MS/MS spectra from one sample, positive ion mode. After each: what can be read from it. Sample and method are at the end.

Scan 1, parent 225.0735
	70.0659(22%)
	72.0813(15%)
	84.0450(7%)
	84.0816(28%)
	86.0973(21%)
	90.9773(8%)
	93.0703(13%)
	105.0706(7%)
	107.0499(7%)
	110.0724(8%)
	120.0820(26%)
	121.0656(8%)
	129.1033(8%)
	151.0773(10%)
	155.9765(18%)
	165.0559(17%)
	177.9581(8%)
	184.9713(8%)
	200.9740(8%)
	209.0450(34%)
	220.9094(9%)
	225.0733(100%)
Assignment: By mass alone: 93.0703 C7H9+, 84.0450 C4H6NO+, 72.0813 C4H10N+, 70.0659 C4H8N+. Often a marker: 84.0450 (glutamate or glutamine fragment), 70.0659 (proline immonium); isomers are possible. No formula scored well. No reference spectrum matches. tR 102 s.

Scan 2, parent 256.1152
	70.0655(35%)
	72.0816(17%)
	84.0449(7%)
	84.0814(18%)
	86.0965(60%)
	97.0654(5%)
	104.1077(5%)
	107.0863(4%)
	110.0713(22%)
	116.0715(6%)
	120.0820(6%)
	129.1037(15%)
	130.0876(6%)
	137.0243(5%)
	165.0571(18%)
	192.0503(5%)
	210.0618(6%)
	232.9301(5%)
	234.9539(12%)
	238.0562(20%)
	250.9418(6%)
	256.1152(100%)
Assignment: [M+Na]+ of C10H19NO5; best candidate, uncertain: Hopantenic acid, CC(C)(CO)C(O)C(=O)NCCCC(=O)O. tR 99 s.
Annotated peaks: 256.1152 C10H19NNaO5+ precursor; 137.0243 C7H5O3+; 116.0715 C5H10NO2+; 107.0863 C8H11+; 104.1077 C5H14NO+; 97.0654 C6H9O+; 86.0965 C5H12N+; 84.0814 C5H10N+; 84.0449 C4H6NO+; 72.0816 C4H10N+; 70.0655 C4H8N+
Possible structures for C10H19NO5 [M+Na]+ (probability): 61% Hopantenic acid, CC(C)(CO)C(O)C(=O)NCCCC(=O)O; 39% not listed

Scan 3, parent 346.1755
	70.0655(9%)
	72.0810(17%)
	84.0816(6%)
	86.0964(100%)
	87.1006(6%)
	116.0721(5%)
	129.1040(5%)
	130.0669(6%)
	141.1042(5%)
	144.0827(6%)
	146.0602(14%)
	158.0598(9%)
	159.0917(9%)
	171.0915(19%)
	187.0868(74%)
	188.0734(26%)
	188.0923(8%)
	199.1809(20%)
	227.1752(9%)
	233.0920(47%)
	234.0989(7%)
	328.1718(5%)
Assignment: By mass alone: 171.0915 C11H11N2+, 159.0917 C10H11N2+, 86.0964 C5H12N+, 84.0816 C5H10N+, 72.0810 C4H10N+, 70.0655 C4H8N+. Often a marker: 86.0964 (leucine or isoleucine immonium); isomers are possible. No formula scored well. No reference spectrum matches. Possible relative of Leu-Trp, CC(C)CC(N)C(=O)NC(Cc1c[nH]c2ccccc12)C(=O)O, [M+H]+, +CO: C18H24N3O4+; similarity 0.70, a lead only. tR 98 s.

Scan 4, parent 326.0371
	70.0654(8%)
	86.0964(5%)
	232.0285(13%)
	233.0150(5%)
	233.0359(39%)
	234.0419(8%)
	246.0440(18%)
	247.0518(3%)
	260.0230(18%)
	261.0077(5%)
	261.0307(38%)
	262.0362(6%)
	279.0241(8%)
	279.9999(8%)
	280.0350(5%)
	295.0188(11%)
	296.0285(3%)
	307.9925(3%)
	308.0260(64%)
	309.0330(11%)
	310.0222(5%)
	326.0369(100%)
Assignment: Likely Urothion, CSc1c(C(O)CO)sc2nc3nc(N)[nH]c(=O)c3nc12 (C11H11N5O3S2, [M+H]+). Class: Pteridines and derivatives. tR 96 s.
Annotated peaks: 326.0369 C11H12N5O3S2+ precursor; 309.0330 C11H11N5O2S2+•; 308.0260 C11H10N5O2S2+ (loss of H2O); 296.0285 C10H10N5O2S2+ (loss of CH2O); 295.0188 C10H9N5O2S2+•; 279.0241 C10H9N5OS2+•; 261.0307 C10H7N5O2S+•; 260.0230 C10H6N5O2S+ (loss of CH6OS); 246.0440 C10H8N5OS+ (loss of CH4O2S); 233.0359 C9H7N5OS+•; 233.0150 C6H9N4O2S2+ (loss of C5H3NO); 232.0285 C9H6N5OS+ (loss of C2H6O2S); 70.0654 C4H8N+
Possible structures for C11H11N5O3S2 [M+H]+ (probability): 77% Urothion, CSc1c(C(O)CO)sc2nc3nc(N)[nH]c(=O)c3nc12; 23% not listed

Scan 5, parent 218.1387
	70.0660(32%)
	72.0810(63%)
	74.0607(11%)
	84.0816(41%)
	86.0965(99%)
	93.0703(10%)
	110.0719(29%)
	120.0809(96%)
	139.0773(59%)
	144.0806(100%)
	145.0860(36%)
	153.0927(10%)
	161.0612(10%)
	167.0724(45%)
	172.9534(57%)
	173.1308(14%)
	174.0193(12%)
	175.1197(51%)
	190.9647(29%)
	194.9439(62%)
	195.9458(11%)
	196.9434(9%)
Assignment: Composition C10H20NO4+; not identified further. Class: Carboxylic acids and derivatives. tR 100 s.
Annotated peaks: 120.0809 C8H10N+ (loss of C2H10O4); 93.0703 C7H9+; 86.0965 C5H12N+; 84.0816 C5H10N+; 74.0607 C3H8NO+; 72.0810 C4H10N+; 70.0660 C4H8N+

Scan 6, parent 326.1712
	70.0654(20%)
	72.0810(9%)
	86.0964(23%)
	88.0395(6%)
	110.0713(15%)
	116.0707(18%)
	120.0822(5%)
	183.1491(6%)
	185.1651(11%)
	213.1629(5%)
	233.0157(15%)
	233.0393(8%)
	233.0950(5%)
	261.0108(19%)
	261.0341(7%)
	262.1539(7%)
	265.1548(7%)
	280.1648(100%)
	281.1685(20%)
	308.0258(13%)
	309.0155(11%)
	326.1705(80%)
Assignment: C15H24N3O5+; most likely C15H23N3O5 as [M+H]+. No structure assigned. tR 101 s.
Annotated peaks: 326.1705 C15H24N3O5+ precursor; 280.1648 C14H22N3O3+ (loss of CH2O2); 265.1548 C14H21N2O3+ (loss of CH3NO2); 262.1539 C14H20N3O2+ (loss of CH2O2 + H2O); 185.1651 C10H21N2O+; 183.1491 C10H19N2O+; 116.0707 C5H10NO2+; 110.0713 C5H8N3+; 88.0395 C3H6NO2+; 86.0964 C5H12N+; 72.0810 C4H10N+; 70.0654 C4H8N+

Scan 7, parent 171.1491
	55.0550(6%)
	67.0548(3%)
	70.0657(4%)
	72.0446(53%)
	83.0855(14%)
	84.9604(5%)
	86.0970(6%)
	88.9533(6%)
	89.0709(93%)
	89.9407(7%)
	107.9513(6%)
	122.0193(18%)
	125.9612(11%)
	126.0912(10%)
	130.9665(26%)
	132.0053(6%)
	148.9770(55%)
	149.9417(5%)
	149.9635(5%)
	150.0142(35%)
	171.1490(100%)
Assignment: [M+H]+ of C9H18N2O; best candidate, uncertain: 3-Cyclohexyl-1,1-dimethylurea, CN(C)C(=O)NC1CCCCC1. tR 96 s.
Annotated peaks: 171.1490 C9H19N2O+ precursor; 126.0912 C7H12NO+ (loss of C2H7N); 89.0709 C3H9N2O+ (loss of C6H10); 86.0970 C5H12N+ (loss of C4H7NO); 83.0855 C6H11+ (loss of C3H8N2O); 72.0446 C3H6NO+ (loss of C6H13N); 70.0657 C4H8N+; 55.0550 C4H7+
Possible structures for C9H18N2O [M+H]+ (probability): 61% 3-Cyclohexyl-1,1-dimethylurea, CN(C)C(=O)NC1CCCCC1; 39% not listed

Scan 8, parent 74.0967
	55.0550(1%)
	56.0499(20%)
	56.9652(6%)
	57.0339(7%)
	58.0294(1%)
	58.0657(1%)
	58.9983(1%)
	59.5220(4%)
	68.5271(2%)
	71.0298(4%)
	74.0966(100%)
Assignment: Tentative composition C4H12N+. tR 92 s.

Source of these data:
Source: Mus musculus
Acquired on: Q-Exactive
Preparation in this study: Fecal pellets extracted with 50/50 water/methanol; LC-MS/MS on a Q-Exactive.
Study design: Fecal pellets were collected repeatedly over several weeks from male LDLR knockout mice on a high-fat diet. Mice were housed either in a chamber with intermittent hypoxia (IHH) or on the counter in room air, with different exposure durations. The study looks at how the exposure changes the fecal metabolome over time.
Latitude and longitude as deposited: 32.84 N, 117.26 W
Setting: In chamber
Dose: 8 weeks
Treatment: intermittent hypoxia (IHH)
Cage: 2
Genotype: LDLR knockout
Medium: high-fat diet
Extract: 50/50 water/methanol
Time: collection 5
Material: feces
Project: Mouse Fecal Metabolites
Accession: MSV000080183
